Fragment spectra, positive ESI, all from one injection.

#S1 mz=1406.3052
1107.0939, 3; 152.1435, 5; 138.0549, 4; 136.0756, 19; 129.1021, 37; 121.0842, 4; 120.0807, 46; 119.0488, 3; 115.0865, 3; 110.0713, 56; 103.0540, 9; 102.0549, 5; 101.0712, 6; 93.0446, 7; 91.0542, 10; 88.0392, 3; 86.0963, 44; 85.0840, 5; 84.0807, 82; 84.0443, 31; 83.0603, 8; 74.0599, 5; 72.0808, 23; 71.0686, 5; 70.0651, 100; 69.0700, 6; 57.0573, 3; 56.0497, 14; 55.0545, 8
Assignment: By mass alone: 136.0756 C8H10NO+, 129.1021 C6H13N2O+, 120.0807 C8H10N+, 110.0713 C5H8N3+, 103.0540 C8H7+, 102.0549 C4H8NO2+, 101.0712 C4H9N2O+, 93.0446 C5H5N2+, 91.0542 C7H7+, 86.0963 C5H12N+, 84.0807 C5H10N+, 84.0443 C4H6NO+, 83.0603 C4H7N2+, 74.0599 C3H8NO+, 72.0808 C4H10N+, 70.0651 C4H8N+, 69.0700 C5H9+, 56.0497 C3H6N+, 55.0545 C4H7+. It comes off at 5.1 min.

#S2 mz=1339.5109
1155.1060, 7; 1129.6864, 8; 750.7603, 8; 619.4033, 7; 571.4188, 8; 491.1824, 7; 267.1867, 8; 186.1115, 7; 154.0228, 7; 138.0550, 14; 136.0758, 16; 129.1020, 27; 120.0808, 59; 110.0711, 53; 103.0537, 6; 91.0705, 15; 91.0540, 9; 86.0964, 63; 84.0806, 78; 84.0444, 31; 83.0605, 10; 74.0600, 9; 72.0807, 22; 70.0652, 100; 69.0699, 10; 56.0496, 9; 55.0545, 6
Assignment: By mass alone: 138.0550 C7H8NO2+, 136.0758 C8H10NO+, 129.1020 C6H13N2O+, 120.0808 C8H10N+, 110.0711 C5H8N3+, 103.0537 C8H7+, 91.0540 C7H7+, 86.0964 C5H12N+, 84.0806 C5H10N+, 84.0444 C4H6NO+, 83.0605 C4H7N2+, 74.0600 C3H8NO+, 72.0807 C4H10N+, 70.0652 C4H8N+, 69.0699 C5H9+, 56.0496 C3H6N+, 55.0545 C4H7+. It comes off at 5.1 min.

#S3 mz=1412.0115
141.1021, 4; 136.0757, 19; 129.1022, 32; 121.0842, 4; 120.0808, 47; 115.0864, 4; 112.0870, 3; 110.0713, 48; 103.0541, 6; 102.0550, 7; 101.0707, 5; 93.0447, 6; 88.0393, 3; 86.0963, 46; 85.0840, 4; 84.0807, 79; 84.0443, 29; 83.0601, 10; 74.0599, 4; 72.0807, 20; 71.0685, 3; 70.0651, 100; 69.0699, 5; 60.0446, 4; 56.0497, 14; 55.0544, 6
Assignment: By mass alone: 136.0757 C8H10NO+, 129.1022 C6H13N2O+, 120.0808 C8H10N+, 110.0713 C5H8N3+, 103.0541 C8H7+, 102.0550 C4H8NO2+, 93.0447 C5H5N2+, 86.0963 C5H12N+, 84.0807 C5H10N+, 84.0443 C4H6NO+, 83.0601 C4H7N2+, 72.0807 C4H10N+, 70.0651 C4H8N+, 69.0699 C5H9+, 56.0497 C3H6N+, 55.0544 C4H7+. It comes off at 5.1 min.

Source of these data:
Species: Mus musculus
MS platform: Q Exactive
Preparation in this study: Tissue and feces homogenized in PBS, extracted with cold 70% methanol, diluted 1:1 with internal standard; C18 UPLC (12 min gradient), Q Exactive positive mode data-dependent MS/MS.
Extract: 70% methanol
Material: blood serum
Project: BAAT knockout mouse metabolome
Tags: Mouse, bile acid, BAAT
